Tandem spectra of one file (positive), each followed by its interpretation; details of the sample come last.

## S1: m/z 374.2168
strong (>30%): 83.0858 [C6H11+] 95.0857 [C7H11+] 97.1013 [C7H13+] 99.0441 [C5H7O2+] 107.0857 [C8H11+] 111.0806 [C7H11O+] 123.0803 [C8H11O+] 125.0961 [C8H13O+] 149.0600 [C9H9O2+] 189.1123 [C9H17O4+]
Best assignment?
Ion formula probably C18H32NO7+. Confidence 0.62. Retention 2.8 min.

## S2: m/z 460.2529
strong (>30%): 175.1116 [C12H15O+] 235.1328 [C14H19O3+]
medium (5-30%): 59.0496 [C3H7O+] 99.0441 [C5H7O2+] 107.0855 [C8H11+] 125.0960 [C8H13O+] 133.1011 [C10H13+] 199.0967 [C10H15O4+] 227.1277 [C12H19O4+] 295.1544 [C16H23O5+]
Best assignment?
Ion formula probably C22H38NO9+. Confidence 0.78. Retention 3.1 min.

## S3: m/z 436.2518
strong (>30%): 83.0848 [C6H11+] 125.0961 [C8H13O+] 149.0598 [C9H9O2+] 175.0966 [C8H15O4+] 189.1121 [C9H17O4+] 213.1121 [C11H17O4+] 227.1280 [C12H19O4+] 231.1227 [C11H19O5+] 245.1382 [C12H21O5+] 401.2166 [C20H33O8+ (H2O + NH3 lost)]
Annotation?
Ion formula probably C20H38NO9+. Retention 2.9 min.

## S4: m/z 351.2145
strong (>30%): 351.2146 [C18H32NaO5+ (precursor)]
medium (5-30%): 67.0546 [C5H7+] 81.0701 [C6H9+] 93.0699 [C7H9+] 95.0855 [C7H11+] 105.0334 [C7H5O+] 107.0854 [C8H11+] 149.0598 [C9H9O2+] 219.1135 247.1075
Identity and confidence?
Ion formula probably C18H32NaO5+. Confidence 0.56. Retention 3.1 min.

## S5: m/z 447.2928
strong (>30%): 447.2929 [C21H44NaO8+ (precursor)]
medium (5-30%): 123.0804 [C8H11O+] 125.0961 [C8H13O+] 189.1122 [C9H17O4+] 227.1279 [C12H19O4+] 243.1227 [C12H19O5+] 245.1382 [C12H21O5+] 413.2171
weak (<5%): 97.1012 [C7H13+] 107.0855 [C8H11+]
Identity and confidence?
Tentatively PPG (7), CC(O)COC(C)COC(C)COC(C)COC(C)COC(C)COC(C)CO (C21H44O8, [M+Na]+). Likely class: Organooxygen compounds. This ion alone may not settle the call. Confidence 0.63. Retention 2.9 min.

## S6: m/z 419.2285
strong (>30%): 83.0857 [C6H11+] 97.1012 [C7H13+] 111.0804 [C7H11O+] 125.0961 [C8H13O+] 175.0966 [C8H15O4+] 189.1120 [C9H17O4+] 213.1121 [C11H17O4+] 227.1279 [C12H19O4+] 245.1381 [C12H21O5+] 401.2170 [C20H33O8+ (H2O lost)]
Which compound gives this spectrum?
Ion formula probably C20H35O9+. Retention 2.9 min.

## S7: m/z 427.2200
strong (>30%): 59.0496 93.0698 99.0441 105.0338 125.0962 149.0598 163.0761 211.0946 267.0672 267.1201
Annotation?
Low-mass fragments fit 93.0698 C7H9+, 59.0496 C3H7O+. Retention 3.0 min.

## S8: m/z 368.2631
strong (>30%): 101.0598 [C5H9O2+]
medium (5-30%): 59.0496 [C3H7O+] 102.0631 125.0961 [C8H13O+]
weak (<5%): 81.0701 [C6H9+] 95.0856 [C7H11+] 107.0855 [C8H11+]
What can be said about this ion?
C17H38NO7+; most likely C17H34O7 as [M+NH4]+. No structure assigned. Confidence 0.80. Retention 2.9 min.

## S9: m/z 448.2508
strong (>30%): 123.0804 [C8H11O+] 227.1280 [C12H19O4+] 413.2172 [C21H33O8+ (H2O + NH3 lost)]
medium (5-30%): 97.1012 [C7H13+] 125.0961 [C8H13O+] 187.0965 [C9H15O4+] 189.1122 [C9H17O4+] 228.1312 243.1225 [C12H19O5+] 245.1382 [C12H21O5+]
Best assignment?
Ion formula probably C21H38NO9+. Retention 2.9 min.

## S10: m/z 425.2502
strong (>30%): 59.0496 [C3H7O+] 425.2542 [C21H38NaO7+ (precursor)]
medium (5-30%): 87.0442 [C4H7O2+] 95.0855 [C7H11+] 99.0440 [C5H7O2+] 107.0855 [C8H11+] 117.0910 [C6H13O2+] 125.0963 [C8H13O+] 149.0598 [C9H9O2+] 175.1329 [C9H19O3+]
Identity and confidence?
Ion formula probably C21H38NaO7+. This ion alone may not settle the call. Confidence 0.58. Retention 2.9 min.

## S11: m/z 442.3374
strong (>30%): 59.0496 [C3H7O+] 117.0910 [C6H13O2+]
medium (5-30%): 57.0340 [C3H5O+] 175.1329 [C9H19O3+]
Annotation?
Likely PPG (7), CC(O)COC(C)COC(C)COC(C)COC(C)COC(C)COC(C)CO (C21H44O8, [M+NH4]+). Likely class: Organooxygen compounds. Confidence 0.86. Retention 2.9 min.
Candidates for C21H44O8 [M+NH4]+, with the chance of each: 86% PPG (7), CC(O)COC(C)COC(C)COC(C)COC(C)COC(C)COC(C)CO | 3% CC(O)COCC(C)OCC(C)OCC(C)OCC(C)OCC(C)OCC(C)O | 11% not listed

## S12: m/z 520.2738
strong (>30%): 95.0492 [C6H7O+] 107.0855 [C8H11+] 117.0699 [C9H9+] 125.0963 [C8H13O+] 131.0856 [C10H11+] 133.1007 [C10H13+] 157.1012 [C12H13+] 175.1118 [C12H15O+] 259.0941 492.4051
What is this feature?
Ion formula probably C24H42NO11+. This spectrum alone may not be enough to confirm it. Confidence 0.60. Retention 3.1 min.

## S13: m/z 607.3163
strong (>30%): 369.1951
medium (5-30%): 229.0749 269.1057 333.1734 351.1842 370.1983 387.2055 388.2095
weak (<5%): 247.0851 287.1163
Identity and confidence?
Formula candidates: C29H53O9P2+ 0.22. Retention 3.0 min.

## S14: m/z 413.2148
strong (>30%): 413.2137 [C19H34NaO8+ (precursor)]
medium (5-30%): 99.0441 [C5H7O2+] 125.0960 [C8H13O+] 143.1066 [C8H15O2+] 149.0598 [C9H9O2+] 149.0961 [C10H13O+] 209.1173 [C12H17O3+] 351.2171 352.1448 367.1789
Which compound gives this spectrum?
C19H34NaO8+; most likely C19H34O8 as [M+Na]+. No structure assigned. A better scan would help confirm this. Confidence 0.76. Retention 2.8 min.

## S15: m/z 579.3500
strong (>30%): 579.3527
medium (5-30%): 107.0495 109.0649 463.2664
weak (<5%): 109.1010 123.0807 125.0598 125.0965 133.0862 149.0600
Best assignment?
Formula candidates: C32H51O9+ 0.17. Low-mass fragments fit 125.0965 C8H13O+, 109.1010 C8H13+. Retention 2.9 min.

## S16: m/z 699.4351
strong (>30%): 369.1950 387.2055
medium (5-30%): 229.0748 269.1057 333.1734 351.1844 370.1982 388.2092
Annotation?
Ion formula probably C37H63O12+. A better scan would help confirm this. Some main peaks are unassigned, so the spectrum may be mixed. Retention 3.0 min.

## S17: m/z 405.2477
strong (>30%): 97.1012 [C7H13+] 107.0855 [C8H11+] 125.0961 [C8H13O+] 149.0962 [C10H13O+] 189.1121 [C9H17O4+] 217.1436 [C11H21O4+] 227.1279 [C12H19O4+] 245.1383 [C12H21O5+] 387.2379 [C20H35O7+ (H2O lost)]
medium (5-30%): 209.1172 [C12H17O3+]
Annotation?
Ion formula probably C20H37O8+. Retention 3.0 min.

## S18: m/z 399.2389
strong (>30%): 149.0598 [C9H9O2+]
medium (5-30%): 59.0496 [C3H7O+] 89.0598 [C4H9O2+] 99.0441 [C5H7O2+] 105.0335 [C7H5O+] 150.0631 193.0860 [C11H13O3+] 399.2366 [C21H35O7+ (precursor)]
weak (<5%): 145.0496 [C6H9O4+]
What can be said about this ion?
Ion formula probably C21H35O7+. Confidence 0.57. Retention 2.9 min.
Candidates for C21H34O7 [M+H]+, with the chance of each: 46% CCCCOCCOCCOCCOCCOCCOC(=O)c1ccccc1 | 54% not listed

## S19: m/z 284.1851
strong (>30%): 99.0441 [C5H7O2+] 105.0336 [C7H5O+] 163.0755
medium (5-30%): 71.0494 [C4H7O+] 93.0700 [C7H9+] 95.0856 [C7H11+] 107.0856 [C8H11+] 109.0648 [C7H9O+] 121.1011 [C9H13+] 155.1068 [C9H15O2+]
Which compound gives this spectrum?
Ion formula probably C15H26NO4+. Confidence 0.81. Retention 2.9 min.

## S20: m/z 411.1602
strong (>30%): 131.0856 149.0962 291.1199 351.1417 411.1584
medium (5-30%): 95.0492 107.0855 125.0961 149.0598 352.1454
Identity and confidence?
Formula candidates: C15H27N2O11+ 0.31. Low-mass fragments fit 131.0856 C10H11+, 107.0855 C8H11+. Retention 2.9 min.

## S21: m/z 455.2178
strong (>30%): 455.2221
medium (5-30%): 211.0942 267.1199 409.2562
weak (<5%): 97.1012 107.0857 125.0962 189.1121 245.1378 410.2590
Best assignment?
Low-mass fragments fit 107.0857 C8H11+, 97.1012 C7H13+. Retention 3.1 min.

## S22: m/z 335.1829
strong (>30%): 335.1827 [C17H28NaO5+ (precursor)]
medium (5-30%): 95.0855 [C7H11+] 125.0960 [C8H13O+] 149.0599 [C9H9O2+]
weak (<5%): 81.0700 [C6H9+] 93.0698 [C7H9+] 97.0649 [C6H9O+] 107.0854 [C8H11+] 123.0805 [C8H11O+] 137.0964 [C9H13O+]
What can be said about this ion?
Ion formula probably C17H28NaO5+. A better scan would help confirm this. Confidence 0.87. Retention 2.9 min.
Candidates for C17H28O5 [M+Na]+, with the chance of each: 7% Arteether, CCOC1OC2OC3(C)CCC4C(C)CCC(C1C)C24OO3 | 5% C=CCC1(C)C2OC(C)(C)OC2OC1(C)C1COC(C)(C)O1 | 88% not listed

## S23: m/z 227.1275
strong (>30%): 57.0704 [C4H9+] 81.0700 [C6H9+] 85.0649 [C5H9O+] 107.0856 [C8H11+] 109.1012 [C8H13+] 125.0961 [C8H13O+] 176.0958 185.1011 194.1063 227.1277 [C12H19O4+ (precursor)]
What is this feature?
Composition C12H19O4+; not identified further. A better scan would help confirm this. Confidence 0.97. Retention 3.0 min.

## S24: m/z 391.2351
strong (>30%): 83.0857 [C6H11+] 97.1012 [C7H13+] 111.0804 [C7H11O+] 125.0961 [C8H13O+] 135.0804 [C9H11O+] 149.0234 [C8H5O3+] 175.0966 [C8H15O4+] 189.1121 [C9H17O4+] 245.1382 [C12H21O5+] 373.2227 [C19H33O7+ (H2O lost)]
Annotation?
Ion formula probably C19H35O8+. Retention 2.8 min.

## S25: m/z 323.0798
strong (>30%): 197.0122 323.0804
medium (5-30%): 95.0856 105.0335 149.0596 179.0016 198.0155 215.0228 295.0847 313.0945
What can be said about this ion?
Reads as metal adduct ion. A better scan would help confirm this. Confidence 0.68. Retention 2.9 min.

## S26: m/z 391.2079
strong (>30%): 149.0234 [C8H5O3+] 391.2095 [C20H32NaO6+ (precursor)]
medium (5-30%): 57.0704 [C4H9+] 71.0858 [C5H11+] 125.0960 [C8H13O+] 135.0804 [C9H11O+] 149.0596 [C9H9O2+] 189.1121 [C9H17O4+] 261.1096 [C13H18NaO4+] 345.0621
Best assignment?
Ion formula probably C20H32NaO6+. Confidence 0.67. Retention 2.9 min.

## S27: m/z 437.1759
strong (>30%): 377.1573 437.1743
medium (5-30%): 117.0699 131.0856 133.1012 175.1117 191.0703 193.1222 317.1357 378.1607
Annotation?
Formula candidates: C17H29N2O11+ 0.46. Losses from the precursor: C2H4O2 to 377.1573. Low-mass fragments fit 133.1012 C10H13+, 131.0856 C10H11+, 117.0699 C9H9+. Retention 3.0 min.

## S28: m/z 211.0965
strong (>30%): 105.0336 [C7H5O+] 149.0598 [C9H9O2+ (C2H6O2 lost)]
medium (5-30%): 99.0441 [C5H7O2+] 125.0961 [C8H13O+ (C3H2O3 lost)] 135.1168 150.0631 175.1482
weak (<5%): 106.0369
Which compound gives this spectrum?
[M+H]+ of C11H14O4; a weak lead is 2-(2-Hydroxyethoxy)ethyl benzoate, O=C(OCCOCCO)c1ccccc1 or something close to it. Confidence 0.52. Retention 2.9 min.
Candidates for C11H14O4 [M+H]+, with the chance of each: 43% 2-(2-Hydroxyethoxy)ethyl benzoate, O=C(OCCOCCO)c1ccccc1 | 57% not listed

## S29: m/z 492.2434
strong (>30%): 95.0492 [C6H7O+] 117.0699 [C9H9+] 175.1118 [C12H15O+]
medium (5-30%): 91.0542 [C7H7+] 129.0698 [C10H9+] 131.0855 [C10H11+] 133.1012 [C10H13+] 157.1013 [C12H13+] 176.1152 235.1328 [C14H19O3+]
Best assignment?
C22H38NO11+; most likely C22H34O11 as [M+NH4]+. No structure assigned. Confidence 0.89. Retention 3.1 min.

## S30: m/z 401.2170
strong (>30%): 83.0857 [C6H11+] 97.1012 [C7H13+] 111.0805 [C7H11O+] 125.0961 [C8H13O+] 175.0966 [C8H15O4+] 189.1122 [C9H17O4+] 213.1122 [C11H17O4+] 227.1280 [C12H19O4+] 401.2176 [C20H33O8+ (precursor)]
medium (5-30%): 55.0548 [C4H7+]
Best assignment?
Ion formula probably C20H33O8+. Confidence 0.70. Retention 3.0 min.

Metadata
Organism: Homo sapiens
Acquired on: Q Exactive
Sample: time: day 1; method: C18 reverse phase, positive ESI, Q Exactive; material: oral cavity swab; extract: ethanol-water (9:1)
